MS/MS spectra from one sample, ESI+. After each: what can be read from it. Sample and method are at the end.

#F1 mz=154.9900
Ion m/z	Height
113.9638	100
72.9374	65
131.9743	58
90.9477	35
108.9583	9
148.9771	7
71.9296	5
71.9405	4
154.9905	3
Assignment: Likely inorganic or metal-containing ion. tR 6.9 min.

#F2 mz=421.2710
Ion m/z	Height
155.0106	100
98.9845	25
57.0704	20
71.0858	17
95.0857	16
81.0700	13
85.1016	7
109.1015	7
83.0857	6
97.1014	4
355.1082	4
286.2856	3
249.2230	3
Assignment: Tentative composition C21H42O6P+. Likely class: Glycerophospholipids. tR 6.7 min.
Possible structures for C21H41O6P [M+H]+ (probability): CPA(18:0/0:0), CCCCCCCCCCCCCCCCCC(=O)OCC1COP(=O)(O)O1 0.41 | not listed 0.59
Annotated peaks: 57.0704 = C4H9+ | 71.0858 = C5H11+ | 81.0700 = C6H9+ | 83.0857 = C6H11+ | 85.1016 = C6H13+ | 95.0857 = C7H11+ | 97.1014 = C7H13+ | 98.9845 = H4O4P+ | 109.1015 = C8H13+ | 155.0106 = C3H8O5P+

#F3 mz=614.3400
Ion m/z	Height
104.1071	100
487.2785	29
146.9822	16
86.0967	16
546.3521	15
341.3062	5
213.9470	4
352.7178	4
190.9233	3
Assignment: Low-mass fragments fit 104.1071 C5H14NO+, 86.0967 C5H12N+. No formula scored well. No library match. tR 6.9 min.

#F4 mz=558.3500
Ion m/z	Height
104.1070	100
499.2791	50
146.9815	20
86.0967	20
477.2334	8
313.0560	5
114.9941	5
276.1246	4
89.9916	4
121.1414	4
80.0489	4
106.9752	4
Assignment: A weak lead: LPC 19:1, C27H54NO7P, [M+Na]+. tR 6.7 min.
Annotated peaks: 86.0967 = C5H12N+ | 104.1070 = C5H14NO+ | 146.9815 = C2H5NaO4P+ | 499.2791 = C24H45NaO7P+ loss of C3H9N

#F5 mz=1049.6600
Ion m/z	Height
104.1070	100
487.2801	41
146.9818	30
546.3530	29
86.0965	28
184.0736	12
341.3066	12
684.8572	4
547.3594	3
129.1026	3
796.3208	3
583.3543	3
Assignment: Low-mass fragments fit 104.1070 C5H14NO+, 86.0965 C5H12N+. No formula scored well. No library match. tR 6.7 min.

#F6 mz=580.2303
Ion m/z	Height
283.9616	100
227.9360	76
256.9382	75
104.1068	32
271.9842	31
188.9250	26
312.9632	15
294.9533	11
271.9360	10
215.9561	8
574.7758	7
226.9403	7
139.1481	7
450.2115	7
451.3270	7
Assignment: Low-mass fragments fit 139.1481 C10H19+, 104.1068 C5H14NO+. No formula scored well. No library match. tR 6.8 min.

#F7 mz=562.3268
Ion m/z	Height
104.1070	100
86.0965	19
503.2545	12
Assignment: A weak lead: LPC 18:0, C26H54NO7P, [M+K]+. tR 6.8 min.
Annotated peaks: 86.0965 = C5H12N+ | 104.1070 = C5H14NO+ | 503.2545 = C23H45KO7P+ loss of C3H9N

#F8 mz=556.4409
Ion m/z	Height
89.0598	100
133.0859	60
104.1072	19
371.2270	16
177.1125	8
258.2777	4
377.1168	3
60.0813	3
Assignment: [M+NH4]+ of C28H58O9; probably Octaethylene glycol monododecyl ether, CCCCCCCCCCCCOCCOCCOCCOCCOCCOCCOCCOCCO or a near isomer. Likely class: Organooxygen compounds. tR 6.9 min.
Possible structures for C28H58O9 [M+NH4]+ (probability): Octaethylene glycol monododecyl ether, CCCCCCCCCCCCOCCOCCOCCOCCOCCOCCOCCOCCO 0.73 | not listed 0.27
Annotated peaks: 89.0598 = C4H9O2+ | 133.0859 = C6H13O3+ | 177.1125 = C8H17O4+ | 371.2270 = C16H35O9+ loss of C12H27N

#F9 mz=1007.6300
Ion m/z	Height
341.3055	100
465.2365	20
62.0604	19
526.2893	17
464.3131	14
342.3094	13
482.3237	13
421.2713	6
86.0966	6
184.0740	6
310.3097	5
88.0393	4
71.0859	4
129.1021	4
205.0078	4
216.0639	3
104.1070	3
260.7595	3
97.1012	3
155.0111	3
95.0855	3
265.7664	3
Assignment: Low-mass fragments fit 86.0966 C5H12N+, 62.0604 C2H8NO+. No formula scored well. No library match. tR 6.7 min.

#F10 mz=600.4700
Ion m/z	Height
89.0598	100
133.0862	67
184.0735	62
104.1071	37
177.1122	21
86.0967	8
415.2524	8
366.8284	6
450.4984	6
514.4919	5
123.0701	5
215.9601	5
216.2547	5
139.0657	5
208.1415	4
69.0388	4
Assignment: Low-mass fragments fit 133.0862 C6H13O3+, 104.1071 C5H14NO+, 89.0598 C4H9O2+, 86.0967 C5H12N+. No formula scored well. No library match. tR 6.9 min.

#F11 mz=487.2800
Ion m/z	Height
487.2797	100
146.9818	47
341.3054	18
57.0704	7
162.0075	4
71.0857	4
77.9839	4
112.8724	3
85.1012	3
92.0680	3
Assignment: Ion C23H45NaO7P+, likely [M+Na]+ of C23H45O7P; structure open. Likely class: Glycerophospholipids. tR 6.8 min.
Possible structures for C23H45O7P [M+Na]+ (probability): CCCCCCCCCCCCCCCCCC(=O)OCC(O)COP1(=O)OCCO1 (in silico) 0.19 | not listed 0.81
Annotated peaks: 57.0704 = C4H9+ | 71.0857 = C5H11+ | 85.1012 = C6H13+ | 146.9818 = C2H5NaO4P+ | 341.3054 = C21H41O3+ loss of C2H4NaO4P | 487.2797 = C23H45NaO7P+ (precursor)

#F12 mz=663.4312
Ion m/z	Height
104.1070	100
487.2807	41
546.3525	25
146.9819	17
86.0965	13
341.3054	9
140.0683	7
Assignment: Tentative composition C31H65N2NaO9P+. This ion alone may not settle the call. tR 6.8 min.
Annotated peaks: 86.0965 = C5H12N+ | 104.1070 = C5H14NO+ | 140.0683 = C5H11NNaO2+ | 146.9819 = C2H5NaO4P+ | 487.2807 = C23H45NaO7P+ loss of C8H20N2O2 | 546.3525 = C26H54NNaO7P+ loss of C5H11NO2

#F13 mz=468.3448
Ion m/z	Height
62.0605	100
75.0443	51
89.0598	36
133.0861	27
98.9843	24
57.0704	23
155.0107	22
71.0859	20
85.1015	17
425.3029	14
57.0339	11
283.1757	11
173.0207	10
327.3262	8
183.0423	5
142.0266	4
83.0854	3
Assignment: Probably LPE O-18:0, C23H50NO6P, as [M+H]+. tR 6.9 min.
Annotated peaks: 57.0339 = C3H5O+ | 57.0704 = C4H9+ | 62.0605 = C2H8NO+ | 71.0859 = C5H11+ | 75.0443 = C3H7O2+ | 85.1015 = C6H13+ | 98.9843 = H4O4P+ | 155.0107 = C3H8O5P+ | 173.0207 = C3H10O6P+ | 183.0423 = C5H12O5P+ | 327.3262 = C21H43O2+ loss of C2H8NO4P | 425.3029 = C21H46O6P+ loss of C2H5N

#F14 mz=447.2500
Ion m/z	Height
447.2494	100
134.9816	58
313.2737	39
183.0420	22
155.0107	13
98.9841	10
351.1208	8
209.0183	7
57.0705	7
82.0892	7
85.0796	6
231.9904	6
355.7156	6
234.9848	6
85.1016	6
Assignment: Tentatively CCCCCCCCCCCCCCCC(=O)OCC(O)COP(=O)(O)OC or a related isomer (C20H41O7P, [M+Na]+). Likely class: Glycerophospholipids. tR 7.0 min.
Possible structures for C20H41O7P [M+Na]+ (probability): CCCCCCCCCCCCCCCC(=O)OCC(O)COP(=O)(O)OC 0.59 | CCCCCCCCCCCCCCC(=O)OCC(COP(=O)(O)OC)OC (in silico) 0.03 | not listed 0.38
Annotated peaks: 57.0705 = C4H9+ | 85.1016 = C6H13+ | 134.9816 = CH5NaO4P+ | 209.0183 = C4H11NaO6P+ | 313.2737 = C19H37O3+ loss of CH4NaO4P | 447.2494 = C20H41NaO7P+ (precursor)

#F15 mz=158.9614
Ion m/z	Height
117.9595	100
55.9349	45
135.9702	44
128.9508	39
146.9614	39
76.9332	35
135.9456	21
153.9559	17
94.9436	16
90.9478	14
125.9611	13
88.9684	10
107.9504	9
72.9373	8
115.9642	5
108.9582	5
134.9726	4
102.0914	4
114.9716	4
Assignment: Likely inorganic or metal-containing ion. tR 7.0 min.

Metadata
Species: Mus musculus
Instrument: Q Exactive
Method: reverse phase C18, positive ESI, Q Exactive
Extract: methanol-water (1:1)
Project: ABX 3D Mouse Plates 1-16
Repository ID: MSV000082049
